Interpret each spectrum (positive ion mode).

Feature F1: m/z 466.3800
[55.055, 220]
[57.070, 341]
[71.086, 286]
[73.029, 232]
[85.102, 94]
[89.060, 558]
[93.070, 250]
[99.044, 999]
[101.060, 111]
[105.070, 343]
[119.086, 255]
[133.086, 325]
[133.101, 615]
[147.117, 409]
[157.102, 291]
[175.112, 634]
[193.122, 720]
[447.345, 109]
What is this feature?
Low-mass fragments fit 157.102 C12H13+, 147.117 C11H15+, 133.101 C10H13+, 119.086 C9H11+, 105.070 C8H9+, 93.070 C7H9+, 89.060 C4H9O2+, 85.102 C6H13+, 73.029 C3H5O2+, 71.086 C5H11+, 57.070 C4H9+, 55.055 C4H7+. Commonly read as 89.060 (polyethylene glycol unit), though other structures fit. It comes off at 5.8 min.

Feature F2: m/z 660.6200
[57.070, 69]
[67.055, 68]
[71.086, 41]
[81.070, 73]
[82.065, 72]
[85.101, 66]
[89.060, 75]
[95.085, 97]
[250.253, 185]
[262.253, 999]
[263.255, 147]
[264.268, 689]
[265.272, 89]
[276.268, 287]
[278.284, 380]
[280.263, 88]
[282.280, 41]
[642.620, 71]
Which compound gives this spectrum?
Low-mass fragments fit 95.085 C7H11+, 89.060 C4H9O2+, 85.101 C6H13+, 82.065 C5H8N+, 81.070 C6H9+, 67.055 C5H7+, 57.070 C4H9+. It comes off at 5.8 min.

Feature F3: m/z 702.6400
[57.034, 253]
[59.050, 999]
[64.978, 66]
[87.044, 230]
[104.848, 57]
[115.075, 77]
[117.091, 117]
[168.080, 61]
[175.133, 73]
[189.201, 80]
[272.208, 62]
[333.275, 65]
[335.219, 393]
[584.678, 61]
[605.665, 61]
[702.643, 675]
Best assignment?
Low-mass fragments fit 87.044 C4H7O2+, 59.050 C3H7O+, 57.034 C3H5O+. It comes off at 6.7 min.

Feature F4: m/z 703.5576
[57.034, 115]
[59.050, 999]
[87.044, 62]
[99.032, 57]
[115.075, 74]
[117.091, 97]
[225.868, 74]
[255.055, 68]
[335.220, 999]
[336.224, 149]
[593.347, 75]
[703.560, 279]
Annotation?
Low-mass fragments fit 117.091 C6H13O2+, 87.044 C4H7O2+, 59.050 C3H7O+, 57.034 C3H5O+. It comes off at 6.7 min.

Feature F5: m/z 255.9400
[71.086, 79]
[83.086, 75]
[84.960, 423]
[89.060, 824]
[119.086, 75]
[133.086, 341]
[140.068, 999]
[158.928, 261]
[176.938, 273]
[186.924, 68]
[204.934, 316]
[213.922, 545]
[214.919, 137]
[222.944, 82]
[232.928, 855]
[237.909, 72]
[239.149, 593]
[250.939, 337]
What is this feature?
No confident match or formula. It comes off at 8.8 min.

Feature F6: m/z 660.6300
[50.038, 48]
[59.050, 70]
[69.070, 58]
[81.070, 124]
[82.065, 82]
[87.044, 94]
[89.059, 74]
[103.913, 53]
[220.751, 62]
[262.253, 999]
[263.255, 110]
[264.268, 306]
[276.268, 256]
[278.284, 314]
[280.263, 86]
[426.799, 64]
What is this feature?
A weak lead: Cer 43:3;O2, C43H81NO3, [M+H]+. Confidence 0.57. It comes off at 6.0 min.
Peak assignments: 280.263: C18H34NO+; 278.284: C19H36N+; 276.268: C19H34N+; 264.268: C18H34N+; 262.253: C18H32N+; 87.044: C4H7O2+; 82.065: C5H8N+; 81.070: C6H9+; 69.070: C5H9+; 59.050: C3H7O+

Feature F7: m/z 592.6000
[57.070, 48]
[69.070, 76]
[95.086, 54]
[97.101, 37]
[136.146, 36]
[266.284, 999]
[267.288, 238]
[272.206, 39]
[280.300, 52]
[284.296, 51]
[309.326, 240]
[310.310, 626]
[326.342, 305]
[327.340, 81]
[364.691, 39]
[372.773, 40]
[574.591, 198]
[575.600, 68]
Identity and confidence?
Likely the lipid Cer 39:0;O2 (C39H79NO3, [M+H-H2O]+). Confidence 0.77. It comes off at 6.4 min.
Peak assignments: 574.591: C39H76NO+ (H2O lost); 326.342: C21H44NO+; 310.310: C20H40NO+; 284.296: C18H38NO+; 280.300: C19H38N+; 266.284: C18H36N+; 95.086: C7H11+; 69.070: C5H9+; 57.070: C4H9+

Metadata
Organism or sample type: Homo sapiens
MS platform: Q Exactive
Study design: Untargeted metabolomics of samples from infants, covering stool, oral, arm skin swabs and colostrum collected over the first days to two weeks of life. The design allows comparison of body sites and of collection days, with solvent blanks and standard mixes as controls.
This injection: material: feces; extract: ethanol-water (9:1); time: day 2; method: C18 reverse phase, positive ESI, Q Exactive
Tags: SEED, untargeted metabolomics, fecal
